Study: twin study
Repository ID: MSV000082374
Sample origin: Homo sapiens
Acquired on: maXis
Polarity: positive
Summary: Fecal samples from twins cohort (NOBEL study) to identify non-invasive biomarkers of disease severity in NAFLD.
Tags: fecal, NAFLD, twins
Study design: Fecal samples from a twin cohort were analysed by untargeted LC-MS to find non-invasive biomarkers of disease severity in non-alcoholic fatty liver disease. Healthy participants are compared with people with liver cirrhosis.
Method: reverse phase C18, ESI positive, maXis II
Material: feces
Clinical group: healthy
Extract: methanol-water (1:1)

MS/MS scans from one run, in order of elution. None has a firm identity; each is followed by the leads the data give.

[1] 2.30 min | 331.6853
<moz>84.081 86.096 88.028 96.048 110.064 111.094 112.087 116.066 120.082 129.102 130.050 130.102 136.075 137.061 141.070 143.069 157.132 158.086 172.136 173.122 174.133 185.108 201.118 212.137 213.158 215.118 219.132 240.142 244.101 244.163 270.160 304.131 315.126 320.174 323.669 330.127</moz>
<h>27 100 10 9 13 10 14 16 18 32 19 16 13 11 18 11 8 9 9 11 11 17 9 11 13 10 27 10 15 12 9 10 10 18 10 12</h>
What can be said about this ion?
Low-mass fragments fit 130.050 C5H8NO3+, 129.102 C6H13N2O+, 86.096 C5H12N+, 84.081 C5H10N+. No confident formula. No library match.

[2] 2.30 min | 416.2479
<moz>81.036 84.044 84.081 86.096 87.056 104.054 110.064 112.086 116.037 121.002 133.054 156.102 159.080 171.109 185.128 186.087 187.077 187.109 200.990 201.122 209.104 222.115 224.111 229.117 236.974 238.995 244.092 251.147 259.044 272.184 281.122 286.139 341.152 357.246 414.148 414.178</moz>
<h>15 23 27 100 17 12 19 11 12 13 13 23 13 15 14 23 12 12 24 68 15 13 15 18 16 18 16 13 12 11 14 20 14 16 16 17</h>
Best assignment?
Low-mass fragments fit 87.056 C3H7N2O+, 86.096 C5H12N+, 84.081 C5H10N+, 84.044 C4H6NO+. No confident formula. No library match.

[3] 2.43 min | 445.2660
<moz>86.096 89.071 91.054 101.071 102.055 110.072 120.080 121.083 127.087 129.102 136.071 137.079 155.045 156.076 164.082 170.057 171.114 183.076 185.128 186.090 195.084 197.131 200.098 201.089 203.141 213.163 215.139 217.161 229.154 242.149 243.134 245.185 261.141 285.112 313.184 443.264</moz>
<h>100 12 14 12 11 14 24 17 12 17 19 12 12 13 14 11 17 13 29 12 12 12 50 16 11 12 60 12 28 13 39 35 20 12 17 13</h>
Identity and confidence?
Low-mass fragments fit 156.076 C6H10N3O2+, 155.045 C6H7N2O3+, 129.102 C6H13N2O+, 120.080 C8H10N+, 101.071 C4H9N2O+, 91.054 C7H7+, 89.071 C3H9N2O+, 86.096 C5H12N+. No confident formula. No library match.

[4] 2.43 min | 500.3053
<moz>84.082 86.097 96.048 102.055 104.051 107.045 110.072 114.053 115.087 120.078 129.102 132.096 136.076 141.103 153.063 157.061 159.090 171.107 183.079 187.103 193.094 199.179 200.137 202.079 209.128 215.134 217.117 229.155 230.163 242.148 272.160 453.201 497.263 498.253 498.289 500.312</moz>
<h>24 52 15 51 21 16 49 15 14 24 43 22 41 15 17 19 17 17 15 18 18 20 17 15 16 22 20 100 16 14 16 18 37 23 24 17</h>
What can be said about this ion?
Low-mass fragments fit 129.102 C6H13N2O+, 115.087 C5H11N2O+, 102.055 C4H8NO2+. No confident formula. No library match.

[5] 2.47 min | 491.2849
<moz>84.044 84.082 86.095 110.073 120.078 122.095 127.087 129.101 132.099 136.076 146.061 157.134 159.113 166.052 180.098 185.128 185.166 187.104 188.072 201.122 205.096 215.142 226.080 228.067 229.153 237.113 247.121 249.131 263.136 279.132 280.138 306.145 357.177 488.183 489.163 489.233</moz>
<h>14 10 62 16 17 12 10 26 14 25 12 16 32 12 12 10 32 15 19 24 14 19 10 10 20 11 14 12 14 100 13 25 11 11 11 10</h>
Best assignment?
Low-mass fragments fit 159.113 C7H15N2O2+, 136.076 C8H10NO+, 84.044 C4H6NO+. No confident formula. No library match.

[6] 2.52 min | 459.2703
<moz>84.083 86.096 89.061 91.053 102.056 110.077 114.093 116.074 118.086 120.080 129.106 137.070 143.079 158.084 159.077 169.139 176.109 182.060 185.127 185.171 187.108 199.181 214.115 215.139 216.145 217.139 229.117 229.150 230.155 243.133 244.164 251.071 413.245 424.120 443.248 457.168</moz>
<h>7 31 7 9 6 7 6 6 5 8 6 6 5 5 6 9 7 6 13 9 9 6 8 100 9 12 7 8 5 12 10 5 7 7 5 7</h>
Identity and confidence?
Low-mass fragments fit 137.070 C7H9N2O+, 120.080 C8H10N+, 91.053 C7H7+, 86.096 C5H12N+. No confident formula. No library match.

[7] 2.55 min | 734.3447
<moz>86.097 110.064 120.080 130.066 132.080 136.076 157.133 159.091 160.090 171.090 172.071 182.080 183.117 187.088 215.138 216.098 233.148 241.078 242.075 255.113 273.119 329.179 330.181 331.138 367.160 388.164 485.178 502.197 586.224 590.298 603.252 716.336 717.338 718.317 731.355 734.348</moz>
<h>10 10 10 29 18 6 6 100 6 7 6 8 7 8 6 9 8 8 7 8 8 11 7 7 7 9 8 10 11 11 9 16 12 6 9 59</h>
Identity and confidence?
Low-mass fragments fit 159.091 C10H11N2+, 157.133 C8H17N2O+, 136.076 C8H10NO+, 132.080 C9H10N+, 86.097 C5H12N+. Formula candidates: C35H47F3N7O7+ 0.50; C38H46F2N7O6+ 0.50. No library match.

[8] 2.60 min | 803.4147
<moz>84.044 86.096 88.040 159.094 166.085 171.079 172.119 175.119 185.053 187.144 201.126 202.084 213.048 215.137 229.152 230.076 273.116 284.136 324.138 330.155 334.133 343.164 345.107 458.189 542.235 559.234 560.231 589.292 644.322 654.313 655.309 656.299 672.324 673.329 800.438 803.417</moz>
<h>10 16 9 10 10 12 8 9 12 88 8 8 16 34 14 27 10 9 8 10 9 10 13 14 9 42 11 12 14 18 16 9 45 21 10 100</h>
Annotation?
Low-mass fragments fit 86.096 C5H12N+, 84.044 C4H6NO+. No confident formula. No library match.

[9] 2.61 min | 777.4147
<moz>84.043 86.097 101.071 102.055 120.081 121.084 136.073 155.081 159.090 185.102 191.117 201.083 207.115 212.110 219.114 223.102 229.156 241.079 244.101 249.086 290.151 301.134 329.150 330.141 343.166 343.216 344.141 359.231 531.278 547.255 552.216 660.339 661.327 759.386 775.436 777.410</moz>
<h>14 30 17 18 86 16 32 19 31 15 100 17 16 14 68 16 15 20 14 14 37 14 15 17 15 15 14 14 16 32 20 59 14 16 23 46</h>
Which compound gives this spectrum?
Low-mass fragments fit 155.081 C7H11N2O2+, 102.055 C4H8NO2+, 101.071 C4H9N2O+, 84.043 C4H6NO+. No confident formula. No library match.

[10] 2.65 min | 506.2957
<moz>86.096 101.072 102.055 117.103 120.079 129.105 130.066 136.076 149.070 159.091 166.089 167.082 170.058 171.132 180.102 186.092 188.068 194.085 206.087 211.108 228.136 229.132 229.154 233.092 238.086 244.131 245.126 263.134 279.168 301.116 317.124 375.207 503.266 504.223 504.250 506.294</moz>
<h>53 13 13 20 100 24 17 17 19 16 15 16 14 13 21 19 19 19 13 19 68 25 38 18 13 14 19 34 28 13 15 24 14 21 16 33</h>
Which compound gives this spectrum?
Low-mass fragments fit 159.091 C10H11N2+, 136.076 C8H10NO+, 102.055 C4H8NO2+, 86.096 C5H12N+. No confident formula. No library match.

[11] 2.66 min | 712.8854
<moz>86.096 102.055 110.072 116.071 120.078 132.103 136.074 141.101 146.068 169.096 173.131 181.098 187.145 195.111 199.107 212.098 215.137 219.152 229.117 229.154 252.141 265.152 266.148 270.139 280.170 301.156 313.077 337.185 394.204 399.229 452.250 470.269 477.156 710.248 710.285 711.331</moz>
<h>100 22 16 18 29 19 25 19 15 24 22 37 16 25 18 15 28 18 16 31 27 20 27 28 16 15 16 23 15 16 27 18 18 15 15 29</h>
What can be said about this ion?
Low-mass fragments fit 116.071 C5H10NO2+, 102.055 C4H8NO2+, 86.096 C5H12N+. No confident formula. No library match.

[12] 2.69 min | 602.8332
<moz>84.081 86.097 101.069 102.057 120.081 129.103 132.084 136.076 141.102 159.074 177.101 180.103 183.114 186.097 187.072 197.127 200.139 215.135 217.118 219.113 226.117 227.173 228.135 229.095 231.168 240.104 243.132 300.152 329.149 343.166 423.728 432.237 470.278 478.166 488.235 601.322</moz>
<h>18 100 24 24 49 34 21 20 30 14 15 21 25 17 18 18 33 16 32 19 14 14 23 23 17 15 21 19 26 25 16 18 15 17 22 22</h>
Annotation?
Low-mass fragments fit 141.102 C7H13N2O+, 120.081 C8H10N+. No confident formula. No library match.

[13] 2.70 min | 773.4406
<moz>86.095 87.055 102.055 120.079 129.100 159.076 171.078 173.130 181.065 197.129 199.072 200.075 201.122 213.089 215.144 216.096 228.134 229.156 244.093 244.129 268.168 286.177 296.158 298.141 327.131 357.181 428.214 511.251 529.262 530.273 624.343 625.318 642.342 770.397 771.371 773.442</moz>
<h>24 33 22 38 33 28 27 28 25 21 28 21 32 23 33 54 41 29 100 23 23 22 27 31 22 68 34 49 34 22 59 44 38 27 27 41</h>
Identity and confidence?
Low-mass fragments fit 159.076 C6H11N2O3+, 102.055 C4H8NO2+, 87.055 C3H7N2O+. No confident formula. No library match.

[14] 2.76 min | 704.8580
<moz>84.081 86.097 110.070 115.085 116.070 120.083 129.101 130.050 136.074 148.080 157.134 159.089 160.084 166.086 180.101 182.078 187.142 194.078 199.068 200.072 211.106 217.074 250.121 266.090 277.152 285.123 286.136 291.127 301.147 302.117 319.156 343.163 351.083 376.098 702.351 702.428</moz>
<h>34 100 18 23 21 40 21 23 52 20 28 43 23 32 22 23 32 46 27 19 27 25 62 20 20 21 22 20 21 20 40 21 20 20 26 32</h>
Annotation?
Low-mass fragments fit 166.086 C9H12NO2+, 116.070 C5H10NO2+, 86.097 C5H12N+. No confident formula. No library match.

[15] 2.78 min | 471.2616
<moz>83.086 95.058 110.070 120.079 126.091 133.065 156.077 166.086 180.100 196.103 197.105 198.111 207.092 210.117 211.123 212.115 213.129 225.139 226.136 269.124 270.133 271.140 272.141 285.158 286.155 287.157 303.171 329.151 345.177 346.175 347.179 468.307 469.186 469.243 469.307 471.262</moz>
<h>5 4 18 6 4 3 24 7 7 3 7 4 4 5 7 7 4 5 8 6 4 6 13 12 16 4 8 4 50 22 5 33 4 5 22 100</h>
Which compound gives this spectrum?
Low-mass fragments fit 166.086 C9H12NO2+, 126.091 C7H12NO+, 110.070 C5H8N3+. No confident formula. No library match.

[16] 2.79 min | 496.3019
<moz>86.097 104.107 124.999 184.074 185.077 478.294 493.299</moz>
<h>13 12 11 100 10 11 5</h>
<annotation>"C5H12N+" "C5H14NO+" "C2H6O4P+" "C5H15NO4P+" "" "" ""</annotation>
Annotation?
Tentatively the lipid PC 15:0 (C23H46NO8P, [M+H]+). A better scan would help confirm this. Confidence 0.54.
